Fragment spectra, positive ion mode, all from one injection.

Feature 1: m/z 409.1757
strong (>30%): 377.1493 [C22H21N2O4+ loss of CH4O] 349.1547 [C21H21N2O3+ loss of C2H4O2] 229.0971 [C13H13N2O2+] 378.1527
medium (5-30%): 334.1310 [C20H18N2O3+•] 409.1760 [precursor] 350.1585 306.1365 319.1065 [C19H15N2O3+ loss of C4H10O2] 278.1409 345.0863 335.1344
weak (<5%): 379.1573 174.0911 201.1023 319.1423 333.1230
Interpretation: Likely formula C23H24N2O5 ([M+H]+, ion C23H25N2O5+). Confidence 0.85. tR 1818 s.

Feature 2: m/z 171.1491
strong (>30%): 171.1490 [precursor] 89.0711 [C3H9N2O+ loss of C6H10] 72.0447 [C3H6NO+ loss of C6H13N]
medium (5-30%): 83.0858 [C6H11+ loss of C3H8N2O]
weak (<5%): 55.0547 [C4H7+] 88.9528 90.0746 88.0758 73.0480 58.0655
Interpretation: Likely formula C9H18N2O ([M+H]+, ion C9H19N2O+). Confidence 0.90. tR 1819 s.
Possible structures for C9H18N2O [M+H]+ (probability): 3-Cyclohexyl-1,1-dimethylurea, CN(C)C(=O)NC1CCCCC1 0.14; something else 0.86

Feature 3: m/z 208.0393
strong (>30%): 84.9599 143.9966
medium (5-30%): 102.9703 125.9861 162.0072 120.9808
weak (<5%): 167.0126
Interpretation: Probably not a sample metabolite as such: calcium adduct ion, CaC7H10N3O2+. Confidence 0.80. tR 1821 s.

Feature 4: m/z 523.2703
strong (>30%): 523.2701 [precursor] 491.2438 [C31H31N4O2+ loss of CH4O] 169.0758 [C11H9N2+] 323.1747 [C20H23N2O2+]
medium (5-30%): 492.2474 332.1389 [C20H18N3O2+] 333.1600 [C21H21N2O2+] 324.1788 144.0807 [C10H10N+] 321.1594 [C20H21N2O2+] 305.1636 [C20H21N2O+]
weak (<5%): 170.0796 303.1499 [C20H19N2O+] 360.1694 [C22H22N3O2+] 279.1489 [C18H19N2O+] 331.1431 [C21H19N2O2+] 348.1707 [C21H22N3O2+] 493.2488 301.1340 334.1635 473.2347 306.1682
Interpretation: Likely formula C32H34N4O3 ([M+H]+, ion C32H35N4O3+). Confidence 0.85. tR 1821 s.

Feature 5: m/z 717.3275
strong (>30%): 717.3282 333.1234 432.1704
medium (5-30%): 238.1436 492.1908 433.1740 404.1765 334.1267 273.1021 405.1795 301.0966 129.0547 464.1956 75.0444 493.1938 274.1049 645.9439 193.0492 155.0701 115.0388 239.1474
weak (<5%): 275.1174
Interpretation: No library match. No formula scored well. Low-mass fragments fit 115.0388 C5H7O3+, 75.0444 C3H7O2+. tR 1822 s.

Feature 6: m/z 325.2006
strong (>30%): 209.1171 [C12H17O3+] 237.1120 [C13H17O4+ loss of C5H12O]
medium (5-30%): 269.1385 [C14H21O5+ loss of C4H8] 325.2003 [precursor] 210.1206 293.1743 [C17H25O4+ loss of CH4O] 153.0545 [C8H9O3+] 238.1156 57.0703 [C4H9+] 98.9844 111.0441 [C6H7O2+] 181.0494 [C9H9O4+] 191.1064 [C12H15O2+] 270.1406 181.1226 [C11H17O2+]
weak (<5%): 294.1784 251.1285 115.0391 219.1020 125.0593 163.0386
Interpretation: Likely formula C18H28O5 ([M+H]+, ion C18H29O5+). Confidence 0.82. tR 1824 s.

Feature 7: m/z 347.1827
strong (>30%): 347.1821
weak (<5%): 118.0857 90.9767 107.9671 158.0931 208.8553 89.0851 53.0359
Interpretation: Ion formula probably C18H28NaO5+. This ion alone may not settle the call. tR 1824 s.

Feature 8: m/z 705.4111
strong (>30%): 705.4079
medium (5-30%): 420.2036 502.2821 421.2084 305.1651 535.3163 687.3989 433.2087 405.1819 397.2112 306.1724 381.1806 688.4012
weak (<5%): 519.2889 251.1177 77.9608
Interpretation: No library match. Formula candidates: C41H57N2O8+ 0.58; C39H58N2NaO8+ 0.15. If right, neutral C41H56N2O8, [M+H]+. Assuming C41H57N2O8+: assigned ions: 687.3989 C41H55N2O7+, 535.3163 C32H43N2O5+, 502.2821 C28H40NO7+, 420.2036 C22H30NO7+, 405.1819 C24H25N2O4+, 397.2112 C23H29N2O4+, 381.1806 C22H25N2O4+, 305.1651 C20H21N2O+, 251.1177 C16H15N2O+. Precursor loses H2O to 687.3989. tR 1830 s.

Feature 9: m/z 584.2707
strong (>30%): 207.0651 [C11H11O4+]
medium (5-30%): 421.1849 [C22H29O8+] 163.0389 [C9H7O3+] 215.1276 [C11H19O4+] 111.0442 [C6H7O2+] 208.0688 173.0809 [C8H13O4+] 193.0493 [C10H9O4+] 69.0702 [C5H9+] 422.1887 101.0598 [C5H9O2+] 567.2389
weak (<5%): 129.0545 [C6H9O3+] 155.0705 [C8H11O3+] 83.0495 [C5H7O+] 387.2017 407.1717 439.1979 549.2344 147.0649 164.0428 440.1981
Interpretation: Ion formula probably C28H42NO12+. Confidence 0.81. tR 1831 s.

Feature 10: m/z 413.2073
strong (>30%): 119.0855 [C9H11+]
medium (5-30%): 413.2080 [precursor] 174.0911 [C11H12NO+] 214.1099 [C13H14N2O+•] 271.1443 [C16H19N2O2+] 313.1259
weak (<5%): 215.1170 [C13H15N2O+] 356.1599 305.1105 397.2112 309.1607 91.0545 356.6672 186.0917
Interpretation: Ion formula probably C23H29N2O5+. This ion alone may not settle the call. Confidence 0.80. tR 1832 s.

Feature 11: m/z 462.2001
strong (>30%): 435.1889 [C23H28N2NaO5+ loss of HCN]
medium (5-30%): 436.1910 119.0856 [C9H11+] 403.1630 377.1478 174.0910 [C11H12NO+] 413.2072 [C23H29N2O5+ loss of CNNa] 235.0943 [C11H16NaO4+] 214.1093 460.2613 395.1579 [C20H24N2NaO5+ loss of C4H5N] 428.2324
weak (<5%): 120.0885 135.0808 271.1422 346.1285 54.0141 50.0768
Interpretation: Ion formula probably C24H29N3NaO5+. This ion alone may not settle the call. Confidence 0.72. tR 1833 s.

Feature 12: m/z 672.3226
strong (>30%): 155.0702 [C8H11O3+] 207.0651 [C11H11O4+] 193.0496 [C10H9O4+] 229.1433 [C12H21O4+] 111.0441 [C6H7O2+] 409.1487 [C20H25O9+] 173.0809 [C8H13O4+] 281.1014 [C14H17O6+] 187.0962 [C9H15O4+]
medium (5-30%): 237.0758 [C12H13O5+] 149.0229 [C8H5O3+] 129.0549 [C6H9O3+] 163.0388 [C9H7O3+] 69.0703 [C5H9+] 83.0493 [C5H7O+] 623.2685 [C31H43O13+ loss of CH7NO] 637.2811 405.1790 [C21H27NO7+•] 143.0700 [C7H11O3+] 115.0756 [C6H11O2+] 161.0806 [C7H13O4+] 431.2280 [C21H35O9+]
Interpretation: Ion formula probably C32H50NO14+. Confidence 0.87. tR 1835 s.

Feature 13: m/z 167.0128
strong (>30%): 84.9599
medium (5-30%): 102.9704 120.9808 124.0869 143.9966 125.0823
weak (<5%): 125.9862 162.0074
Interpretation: Likely inorganic or metal-containing ion. Confidence 0.80. tR 1835 s.

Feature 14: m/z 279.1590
strong (>30%): 149.0232 [C8H5O3+]
medium (5-30%): 89.0599 150.0268 57.0703 [C4H9+] 71.0858 [C5H11+] 151.0967 [C6H15O4+]
weak (<5%): 85.1013 133.0861 167.0334 80.9481 205.0856 90.0633 219.0566
Interpretation: Tentatively Dibutyl phthalate, CCCCOC(=O)c1ccccc1C(=O)OCCCC or a related isomer (C16H22O4, [M+H]+). Confidence 0.58. tR 1838 s.
Possible structures for C16H22O4 [M+H]+ (probability): Dibutyl phthalate, CCCCOC(=O)c1ccccc1C(=O)OCCCC 0.58; Diisobutyl phthalate, CC(C)COC(=O)c1ccccc1C(=O)OCC(C)C 0.06; something else 0.36

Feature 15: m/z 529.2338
strong (>30%): 105.0336 [C7H5O+] 529.2333 [precursor]
medium (5-30%): 413.1870 [C26H25N2O3+] 381.1819 [C22H25N2O4+] 291.1481 [C19H19N2O+] 106.0371 397.2118 [C23H29N2O4+] 339.1704 [C20H23N2O3+] 501.2386 [C30H33N2O5+ loss of CO] 396.2014 407.1967 [C24H27N2O4+] 351.1694 [C21H23N2O3+]
weak (<5%): 385.1914 [C25H25N2O2+] 53.0392 [C4H5+] 331.1483 [C26H19+] 365.1850 502.2381 361.1562 414.1892 386.1948 335.1771 326.1361
Interpretation: Ion formula probably C31H33N2O6+. Confidence 0.70. tR 1842 s.

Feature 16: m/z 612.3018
strong (>30%): 449.2169 [C24H33O8+] 235.0963 [C13H15O4+] 577.2655 [C30H41O11+ loss of H2O + NH3] 69.0703 [C5H9+] 149.0233 [C8H5O3+] 450.2204
medium (5-30%): 111.0442 [C6H7O2+] 215.1275 [C11H19O4+] 578.2683 217.0853 [C13H13O3+] 129.0547 [C6H9O3+] 167.0341 [C8H7O4+] 101.0598 [C5H9O2+] 253.1066 [C13H17O5+] 147.0652 [C6H11O4+] 236.0992 595.2711 83.0496 [C5H7O+] 179.1067 [C11H15O2+]
weak (<5%): 579.2643 150.0264 303.1584 [C18H23O4+]
Interpretation: Ion formula probably C30H46NO12+. Confidence 0.67. tR 1842 s.

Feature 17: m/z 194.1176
strong (>30%): 194.1174 [precursor] 135.0440 [C8H7O2+ loss of C3H9N] 89.0599
medium (5-30%): 71.9522 58.0655 [C3H8N+] 133.0858 130.9888 136.0474
weak (<5%): 112.9784 148.9994 128.0193 107.0491 [C7H7O+ loss of C4H9NO] 109.9587 146.0294 107.9599 107.0702 135.1166 151.0966 130.0165 129.0206 136.0868 152.0815
Interpretation: Ion formula C11H16NO2+; adduct and structure open. This scan alone may not settle the call. Confidence 0.98. tR 1845 s.
Possible structures for C11H16NO2 [M]+ (probability): (4-carboxyphenyl)methyl-trimethylazanium, C[N+](C)(C)Cc1ccc(C(=O)O)cc1 0.37; something else 0.63

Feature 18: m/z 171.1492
strong (>30%): 171.1491 [precursor] 89.0712 [C3H9N2O+ loss of C6H10] 72.0447 [C3H6NO+ loss of C6H13N]
medium (5-30%): 83.0858 [C6H11+ loss of C3H8N2O]
weak (<5%): 55.0547 [C4H7+] 88.0759 [C4H10NO+ loss of C5H9N] 88.9528 90.0742 73.0480 153.0659
Interpretation: Likely formula C9H18N2O ([M+H]+, ion C9H19N2O+). Confidence 0.89. tR 1846 s.
Possible structures for C9H18N2O [M+H]+ (probability): 3-Cyclohexyl-1,1-dimethylurea, CN(C)C(=O)NC1CCCCC1 0.14; something else 0.86

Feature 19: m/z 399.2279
strong (>30%): 399.2271 [precursor] 253.1335 [C16H17N2O+] 174.0913 [C11H12NO+]
medium (5-30%): 397.2120 238.1435 [C13H20NO3+] 226.1434 [C12H20NO3+] 175.0948 110.0966 [C7H12N+] 200.1067 [C13H14NO+] 367.1998 [C22H27N2O3+ loss of CH4O] 89.0600 73.0287 [C3H5O2+]
weak (<5%): 115.0390 [C5H7O3+] 159.0677 75.0444 [C3H7O2+] 298.1197 183.0920 [C12H11N2+] 281.1649 227.1183 129.0543 188.1081 108.0808
Interpretation: Likely Mitragynine, CCC1CN2CCc3c([nH]c4cccc(OC)c34)C2CC1C(=COC)C(=O)OC or a close isomer (C23H30N2O4, [M+H]+). Confidence 0.78. tR 1847 s.

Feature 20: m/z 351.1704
strong (>30%): 351.1703 [precursor] 291.1489 [C19H19N2O+ loss of C2H4O2] 319.1439 [C20H19N2O2+ loss of CH4O] 133.1043 171.1197 260.1305 [C18H16N2+•]
medium (5-30%): 105.0733 276.1249 [C18H16N2O+•] 230.1398 304.1197 [C19H16N2O2+•] 320.1459 292.1520 303.1124 [C19H15N2O2+ loss of C2H8O] 318.1356 [C20H18N2O2+•] 262.1109 [C17H14N2O+•] 310.2346 261.1361 143.0889 275.1174 [C18H15N2O+ loss of C3H8O2] 234.1147 135.0838 263.1537 [C18H19N2+ loss of C3H4O3]
Interpretation: Likely formula C21H22N2O3 ([M+H]+, ion C21H23N2O3+). Confidence 0.76. tR 1852 s.

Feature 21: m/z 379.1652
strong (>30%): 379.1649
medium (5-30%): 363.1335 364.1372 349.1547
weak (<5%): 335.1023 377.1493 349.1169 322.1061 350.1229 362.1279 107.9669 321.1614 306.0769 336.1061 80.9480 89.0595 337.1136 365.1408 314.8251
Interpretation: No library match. Formula candidates: C22H23N2O4+ 0.62. If right, neutral C22H22N2O4, [M+H]+. Assuming C22H23N2O4+: fragment formulas: 363.1335 C21H19N2O4+, 349.1547 C21H21N2O3+, 349.1169 C20H17N2O4+, 335.1023 C19H15N2O4+, 322.1061 C19H16NO4+. Precursor loses CH2O to 349.1547. tR 1852 s.

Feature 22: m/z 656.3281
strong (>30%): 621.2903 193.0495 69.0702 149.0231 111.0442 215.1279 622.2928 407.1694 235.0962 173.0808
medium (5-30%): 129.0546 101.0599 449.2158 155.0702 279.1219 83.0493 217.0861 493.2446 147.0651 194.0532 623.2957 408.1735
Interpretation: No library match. Formula candidates: C32H50NO13+ 0.43. Precursor loses H2O + NH3 to 621.2903. Low-mass fragments fit 69.0702 C5H9+. tR 1855 s.

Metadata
Species: Mitragyna speciosa
Mass spectrometer: Q Exactive Plus
Method: positive mode, Q Exactive Plus
Strain: red vein
Material: leaf
Dataset: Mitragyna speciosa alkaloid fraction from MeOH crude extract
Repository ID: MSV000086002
